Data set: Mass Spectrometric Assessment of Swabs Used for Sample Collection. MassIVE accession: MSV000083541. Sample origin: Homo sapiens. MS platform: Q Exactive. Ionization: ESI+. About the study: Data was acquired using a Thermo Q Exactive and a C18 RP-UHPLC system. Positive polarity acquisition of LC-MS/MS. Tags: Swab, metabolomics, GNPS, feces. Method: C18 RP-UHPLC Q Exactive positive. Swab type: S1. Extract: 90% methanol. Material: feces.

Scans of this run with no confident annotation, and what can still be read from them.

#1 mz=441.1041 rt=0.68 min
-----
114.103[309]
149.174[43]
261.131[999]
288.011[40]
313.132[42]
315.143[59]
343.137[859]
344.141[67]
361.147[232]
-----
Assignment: Tentative composition C14H26NaO12S+. Another ion of the same compound would help confirm this.
Peaks: 261.131: C10H22NaO6+ (C4H4O6S lost); 313.132: C12H25O7S+ (C2HNaO5 lost); 343.137: C14H24NaO8+ (H2O4S lost); 361.147: C14H26NaO9+ (SO3 lost)

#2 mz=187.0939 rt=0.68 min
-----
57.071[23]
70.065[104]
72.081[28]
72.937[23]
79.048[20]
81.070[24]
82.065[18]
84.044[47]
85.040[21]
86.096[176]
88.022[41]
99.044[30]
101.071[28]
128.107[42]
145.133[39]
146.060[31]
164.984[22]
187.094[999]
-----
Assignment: By mass alone: 82.065 C5H8N+, 70.065 C4H8N+, 57.071 C4H9+. Often a marker: 70.065 (proline immonium); isomers are possible. No confident formula. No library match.

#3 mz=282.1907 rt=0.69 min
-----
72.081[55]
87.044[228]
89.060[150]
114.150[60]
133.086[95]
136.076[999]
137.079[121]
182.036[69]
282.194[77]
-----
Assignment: Tentative composition C12H28NO6+. Another ion of the same compound would help confirm this.
Peaks: 72.081: C4H10N+; 87.044: C4H7O2+ (C8H21NO4 lost); 89.060: C4H9O2+ (C8H19NO4 lost); 136.076: C8H10NO+ (C4H18O5 lost); 282.194: precursor

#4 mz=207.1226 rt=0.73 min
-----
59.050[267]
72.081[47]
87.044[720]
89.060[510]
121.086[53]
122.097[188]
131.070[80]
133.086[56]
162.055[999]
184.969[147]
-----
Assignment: Composition C9H19O5+; not identified further.
Peaks: 59.050: C3H7O+ (C6H12O4 lost); 87.044: C4H7O2+ (C5H12O3 lost); 89.060: C4H9O2+ (C5H10O3 lost); 121.086: C5H13O3+ (C4H6O2 lost); 131.070: C6H11O3+ (C3H8O2 lost)

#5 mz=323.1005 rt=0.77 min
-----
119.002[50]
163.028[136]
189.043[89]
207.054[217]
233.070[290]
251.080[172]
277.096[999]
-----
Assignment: Reads as metal adduct ion.

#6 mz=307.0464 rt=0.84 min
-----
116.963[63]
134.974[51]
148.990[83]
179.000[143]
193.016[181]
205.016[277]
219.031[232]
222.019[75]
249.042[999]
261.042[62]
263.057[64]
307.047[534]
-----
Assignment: Formula candidates: C13H12N2O5P+ 0.09. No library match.

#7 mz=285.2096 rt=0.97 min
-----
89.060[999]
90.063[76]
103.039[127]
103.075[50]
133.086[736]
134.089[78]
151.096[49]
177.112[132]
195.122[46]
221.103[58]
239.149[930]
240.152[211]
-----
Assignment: Tentative composition C12H30NO6+. What was isolated is the M+1 isotope of that ion.

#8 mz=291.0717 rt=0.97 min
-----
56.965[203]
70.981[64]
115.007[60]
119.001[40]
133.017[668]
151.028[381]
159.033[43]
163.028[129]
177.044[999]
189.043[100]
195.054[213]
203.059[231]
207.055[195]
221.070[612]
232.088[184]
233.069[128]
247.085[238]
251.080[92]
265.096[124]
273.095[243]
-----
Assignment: Likely calcium adduct ion: CaC8H20O7Na+.
